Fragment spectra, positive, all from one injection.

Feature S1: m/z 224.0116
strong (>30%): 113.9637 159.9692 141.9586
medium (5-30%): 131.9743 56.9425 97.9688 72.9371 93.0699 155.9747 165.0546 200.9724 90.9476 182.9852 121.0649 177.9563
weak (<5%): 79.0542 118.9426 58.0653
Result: Likely inorganic or metal-containing ion. Retention 8.7 min.

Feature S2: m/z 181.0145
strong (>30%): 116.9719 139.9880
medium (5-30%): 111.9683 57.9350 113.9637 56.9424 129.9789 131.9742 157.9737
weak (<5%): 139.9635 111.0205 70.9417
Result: Likely inorganic or metal-containing ion. Retention 8.7 min.

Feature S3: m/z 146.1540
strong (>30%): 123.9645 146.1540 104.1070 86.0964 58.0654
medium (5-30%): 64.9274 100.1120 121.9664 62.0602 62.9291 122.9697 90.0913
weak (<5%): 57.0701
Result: Losses from the precursor: C3H6 to 104.1070, C2H6O to 100.1120. Likely formula C8H19NO ([M+H]+, ion C8H20NO+). Retention 8.8 min.
Ranked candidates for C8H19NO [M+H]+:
CCCC[N+](C)([O-])CCC (in silico) (16%)
N-ethyl-N-propylpropan-1-amine oxide, CCC[N+]([O-])(CC)CCC (7%)
something else (77%)

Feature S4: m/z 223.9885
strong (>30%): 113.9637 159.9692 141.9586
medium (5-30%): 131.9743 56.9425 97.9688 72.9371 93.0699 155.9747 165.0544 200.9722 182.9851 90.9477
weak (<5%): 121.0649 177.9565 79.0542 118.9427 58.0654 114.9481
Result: Likely inorganic or metal-containing ion. Retention 8.8 min.

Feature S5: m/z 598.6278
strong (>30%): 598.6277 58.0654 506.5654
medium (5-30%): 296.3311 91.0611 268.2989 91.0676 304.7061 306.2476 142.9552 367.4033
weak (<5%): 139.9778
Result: Ion formula probably C42H80N+. This scan alone may not settle the call. Retention 8.8 min.
Ranked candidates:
N,N-dioctadecylaniline, CCCCCCCCCCCCCCCCCCN(CCCCCCCCCCCCCCCCCC)c1ccccc1 as [M+H]+ (19%)
benzyl-di(heptadecyl)-methylazanium, CCCCCCCCCCCCCCCCC[N+](C)(CCCCCCCCCCCCCCCCC)Cc1ccccc1 as [M]+ (4%)
benzyl-dimethyl-tritriacontan-17-ylazanium, CCCCCCCCCCCCCCCCC(CCCCCCCCCCCCCCCC)[N+](C)(C)Cc1ccccc1 as [M]+ (4%)
something else (73%)

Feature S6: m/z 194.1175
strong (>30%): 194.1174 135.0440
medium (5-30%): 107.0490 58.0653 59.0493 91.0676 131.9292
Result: Losses from the precursor: C3H9N to 135.0440. Tentatively (4-carboxyphenyl)methyl-trimethylazanium, C[N+](C)(C)Cc1ccc(C(=O)O)cc1 (C11H16NO2, [M]+). Retention 8.8 min.
Ranked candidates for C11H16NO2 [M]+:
(4-carboxyphenyl)methyl-trimethylazanium, C[N+](C)(C)Cc1ccc(C(=O)O)cc1 (57%)
(3-carboxyphenyl)methyl-trimethylazanium, C[N+](C)(C)Cc1cccc(C(=O)O)c1 (6%)
something else (37%)

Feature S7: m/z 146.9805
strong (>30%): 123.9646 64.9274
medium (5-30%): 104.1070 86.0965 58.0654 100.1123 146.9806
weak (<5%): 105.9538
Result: Likely inorganic or metal-containing ion. This scan alone may not settle the call. Retention 8.9 min.

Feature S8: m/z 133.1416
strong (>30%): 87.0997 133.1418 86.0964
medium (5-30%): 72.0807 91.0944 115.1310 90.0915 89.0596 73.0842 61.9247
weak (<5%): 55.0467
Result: Losses from the precursor: H2O to 115.1310, C3H6 to 91.0944, C2H6O to 87.0997. No formula scored well. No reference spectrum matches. Retention 9.0 min.

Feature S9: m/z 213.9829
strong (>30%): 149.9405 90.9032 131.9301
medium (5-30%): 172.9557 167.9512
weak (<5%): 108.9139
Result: Likely inorganic or metal-containing ion. Retention 9.0 min.

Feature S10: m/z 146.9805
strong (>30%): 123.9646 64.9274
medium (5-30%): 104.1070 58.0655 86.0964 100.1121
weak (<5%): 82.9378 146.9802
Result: No formula scored well. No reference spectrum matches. Retention 9.8 min.

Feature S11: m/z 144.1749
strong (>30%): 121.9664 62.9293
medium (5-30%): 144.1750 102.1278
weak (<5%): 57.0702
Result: Ion formula probably C9H22N+. Some main peaks are unassigned, so the spectrum may be mixed. Retention 9.9 min.

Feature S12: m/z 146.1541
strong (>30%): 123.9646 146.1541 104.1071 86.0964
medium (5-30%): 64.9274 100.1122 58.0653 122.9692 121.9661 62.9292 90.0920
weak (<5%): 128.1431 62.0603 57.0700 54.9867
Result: Losses from the precursor: C3H6 to 104.1071, C2H6O to 100.1122. Likely formula C8H19NO ([M+H]+, ion C8H20NO+). Retention 9.9 min.

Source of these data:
Acquired on: Q Exactive
Run type: blank
Dataset: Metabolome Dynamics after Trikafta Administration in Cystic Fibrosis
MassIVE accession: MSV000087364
